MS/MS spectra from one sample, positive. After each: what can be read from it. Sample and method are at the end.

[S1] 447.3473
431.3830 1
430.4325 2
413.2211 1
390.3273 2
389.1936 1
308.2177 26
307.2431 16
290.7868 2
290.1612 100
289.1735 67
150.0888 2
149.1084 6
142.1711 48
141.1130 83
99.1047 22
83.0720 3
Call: Best ion formula, uncertain: C28H47O4+. This scan alone may not settle the call. Much of the strong signal is not assigned to this ion. Eluted at 1877 s.

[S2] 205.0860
202.1431 2
190.8272 3
188.1703 4
187.2240 15
177.1873 6
176.1737 3
167.1706 4
164.0067 41
163.1519 15
162.0424 2
161.1698 2
158.9904 9
149.9513 1
149.0594 100 C9H9O2+ (C3H4O lost)
146.9940 9
135.0586 2
119.1521 1
111.1268 3
109.1477 8
105.0827 2
Call: Best ion formula, uncertain: C12H13O3+. (p = 0.79). Eluted at 1814 s.

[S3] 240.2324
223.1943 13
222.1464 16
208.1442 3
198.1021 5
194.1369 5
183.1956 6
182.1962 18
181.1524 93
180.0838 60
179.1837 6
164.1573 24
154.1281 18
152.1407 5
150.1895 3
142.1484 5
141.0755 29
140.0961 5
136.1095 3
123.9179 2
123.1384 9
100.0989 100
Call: Best ion formula, uncertain: C15H30NO+. This scan alone may not settle the call. Eluted at 1882 s.

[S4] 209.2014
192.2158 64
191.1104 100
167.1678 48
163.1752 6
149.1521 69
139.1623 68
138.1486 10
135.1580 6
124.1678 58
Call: Ion formula C13H25N2+; adduct and structure open. This scan alone may not settle the call. Eluted at 1787 s.

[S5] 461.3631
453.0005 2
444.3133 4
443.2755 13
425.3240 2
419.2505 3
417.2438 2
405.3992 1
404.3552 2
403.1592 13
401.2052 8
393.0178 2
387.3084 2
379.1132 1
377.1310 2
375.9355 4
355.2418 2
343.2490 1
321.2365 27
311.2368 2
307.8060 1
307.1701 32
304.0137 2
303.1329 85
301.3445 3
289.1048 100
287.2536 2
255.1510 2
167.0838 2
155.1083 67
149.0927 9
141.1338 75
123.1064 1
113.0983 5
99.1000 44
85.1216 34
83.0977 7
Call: Best ion formula, uncertain: C29H49O4+. Another ion of the same compound would help confirm this. Much of the strong signal is not assigned to this ion. Eluted at 1827 s.

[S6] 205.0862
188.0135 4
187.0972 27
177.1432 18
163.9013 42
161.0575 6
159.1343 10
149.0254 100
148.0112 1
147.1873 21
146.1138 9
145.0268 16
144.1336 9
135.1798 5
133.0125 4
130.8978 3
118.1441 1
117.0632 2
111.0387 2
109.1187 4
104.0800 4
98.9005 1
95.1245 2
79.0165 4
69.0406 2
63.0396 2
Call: Ion formula C12H13O3+; adduct and structure open. This scan alone may not settle the call. Much of the strong signal is not assigned to this ion. Eluted at 1881 s.

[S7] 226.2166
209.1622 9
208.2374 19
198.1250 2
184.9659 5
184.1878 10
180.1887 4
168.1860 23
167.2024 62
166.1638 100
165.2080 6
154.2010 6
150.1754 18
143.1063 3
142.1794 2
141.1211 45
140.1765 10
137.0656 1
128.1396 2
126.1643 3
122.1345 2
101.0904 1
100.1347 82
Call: Best ion formula, uncertain: C14H28NO+. This scan alone may not settle the call. Eluted at 1833 s.

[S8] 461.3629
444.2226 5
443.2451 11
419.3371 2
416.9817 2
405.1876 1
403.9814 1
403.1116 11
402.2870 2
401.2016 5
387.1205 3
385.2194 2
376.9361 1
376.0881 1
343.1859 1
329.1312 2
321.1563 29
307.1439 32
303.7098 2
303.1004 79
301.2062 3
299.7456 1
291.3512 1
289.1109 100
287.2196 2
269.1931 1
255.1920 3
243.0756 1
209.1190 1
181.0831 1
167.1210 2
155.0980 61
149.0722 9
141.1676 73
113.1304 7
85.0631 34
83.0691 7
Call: Best ion formula, uncertain: C29H49O4+. Another ion of the same compound would help confirm this. Much of the strong signal is not assigned to this ion. Eluted at 1770 s.

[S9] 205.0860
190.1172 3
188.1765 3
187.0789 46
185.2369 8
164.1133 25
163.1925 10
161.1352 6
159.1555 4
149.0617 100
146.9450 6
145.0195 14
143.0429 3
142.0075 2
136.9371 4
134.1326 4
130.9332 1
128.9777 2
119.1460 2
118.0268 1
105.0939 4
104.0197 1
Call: Best ion formula, uncertain: C12H13O3+. This scan alone may not settle the call. Eluted at 1792 s.

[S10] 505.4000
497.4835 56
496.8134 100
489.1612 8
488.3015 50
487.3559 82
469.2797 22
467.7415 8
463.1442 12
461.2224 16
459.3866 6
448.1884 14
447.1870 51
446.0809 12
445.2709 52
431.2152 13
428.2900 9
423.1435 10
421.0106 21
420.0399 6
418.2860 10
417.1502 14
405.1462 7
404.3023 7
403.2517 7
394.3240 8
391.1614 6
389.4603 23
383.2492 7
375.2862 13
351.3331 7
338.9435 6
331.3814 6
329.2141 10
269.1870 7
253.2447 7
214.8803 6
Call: Best ion formula, uncertain: C30H53N2O4+. This scan alone may not settle the call. Eluted at 1841 s.

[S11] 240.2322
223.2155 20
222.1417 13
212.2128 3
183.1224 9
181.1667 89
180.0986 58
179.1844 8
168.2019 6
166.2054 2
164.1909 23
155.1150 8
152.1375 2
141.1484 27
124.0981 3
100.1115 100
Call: Best ion formula, uncertain: C15H30NO+. This scan alone may not settle the call. Eluted at 1815 s.

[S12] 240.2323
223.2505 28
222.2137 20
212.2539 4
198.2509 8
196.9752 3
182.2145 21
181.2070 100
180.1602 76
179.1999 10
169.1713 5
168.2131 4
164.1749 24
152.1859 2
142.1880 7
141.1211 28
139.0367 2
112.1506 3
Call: Best ion formula, uncertain: C15H30NO+. This scan alone may not settle the call. Eluted at 1860 s.

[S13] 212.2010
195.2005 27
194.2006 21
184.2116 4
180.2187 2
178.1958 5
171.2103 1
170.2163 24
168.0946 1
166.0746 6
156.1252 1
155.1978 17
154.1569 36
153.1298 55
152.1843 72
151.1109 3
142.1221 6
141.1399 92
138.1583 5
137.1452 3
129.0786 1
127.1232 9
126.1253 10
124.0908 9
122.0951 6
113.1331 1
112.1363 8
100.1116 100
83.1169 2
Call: Likely formula C13H25NO ([M+H]+, ion C13H26NO+). Eluted at 1812 s.

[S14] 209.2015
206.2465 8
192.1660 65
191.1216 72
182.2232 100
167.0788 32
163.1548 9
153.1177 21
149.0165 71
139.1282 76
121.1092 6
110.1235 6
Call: Likely siloxane background ion. This scan alone may not settle the call. (p = 0.93). Eluted at 1865 s.

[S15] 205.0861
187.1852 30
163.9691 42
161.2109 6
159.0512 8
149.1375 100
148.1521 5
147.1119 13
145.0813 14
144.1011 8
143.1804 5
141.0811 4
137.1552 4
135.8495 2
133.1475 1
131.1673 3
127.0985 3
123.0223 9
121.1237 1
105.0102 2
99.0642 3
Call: Best ion formula, uncertain: C12H13O3+. This scan alone may not settle the call. Much of the strong signal is not assigned to this ion. Eluted at 1836 s.

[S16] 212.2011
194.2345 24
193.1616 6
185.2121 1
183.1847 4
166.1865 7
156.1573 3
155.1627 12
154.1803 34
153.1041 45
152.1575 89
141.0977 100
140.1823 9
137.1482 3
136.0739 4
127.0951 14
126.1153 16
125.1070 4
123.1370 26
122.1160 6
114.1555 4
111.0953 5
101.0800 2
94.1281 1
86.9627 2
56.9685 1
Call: Best ion formula, uncertain: C13H26NO+. Eluted at 1846 s.

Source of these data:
Organism or sample type: Homo sapiens
Mass spectrometer: LTQ Velos ETD
Clinical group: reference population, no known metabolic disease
Method: LC-MS/MS lipidomics, positive mode
Material: cerebrospinal fluid
Project: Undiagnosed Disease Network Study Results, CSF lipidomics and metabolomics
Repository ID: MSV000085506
